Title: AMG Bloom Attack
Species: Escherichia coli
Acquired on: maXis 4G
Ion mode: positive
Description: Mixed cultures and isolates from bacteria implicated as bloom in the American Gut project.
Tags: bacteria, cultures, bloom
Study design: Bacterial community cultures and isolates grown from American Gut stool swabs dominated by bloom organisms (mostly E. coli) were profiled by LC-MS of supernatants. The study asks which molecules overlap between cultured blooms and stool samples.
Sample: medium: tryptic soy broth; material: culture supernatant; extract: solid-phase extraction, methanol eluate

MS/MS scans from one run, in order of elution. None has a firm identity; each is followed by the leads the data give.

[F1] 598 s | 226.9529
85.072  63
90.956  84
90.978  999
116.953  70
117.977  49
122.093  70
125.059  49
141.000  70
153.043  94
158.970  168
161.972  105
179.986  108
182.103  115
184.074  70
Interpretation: Probably not a sample metabolite as such: salt cluster ion, C3H3O6Na4+. This scan alone may not settle the call.

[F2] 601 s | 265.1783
83.061  100 [C4H7N2+ (loss of C8H14N4O)]
107.059  130 [C6H7N2+ (loss of C6H14N4O)]
124.088  370
126.040  71
128.954  83
129.067  71
148.088  304
165.112  650 [C8H13N4+ (loss of C4H8N2O)]
166.100  80
206.141  434 [C10H16N5+ (loss of C2H5NO)]
207.124  999 [C10H15N4O+ (loss of C2H6N2)]
208.129  118
236.895  74
253.906  68
Interpretation: Ion formula probably C12H21N6O+. Another ion of the same compound would help confirm this.

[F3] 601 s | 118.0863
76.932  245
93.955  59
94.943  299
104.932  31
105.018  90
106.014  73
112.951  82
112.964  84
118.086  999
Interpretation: Ion formula probably C5H12NO2+.
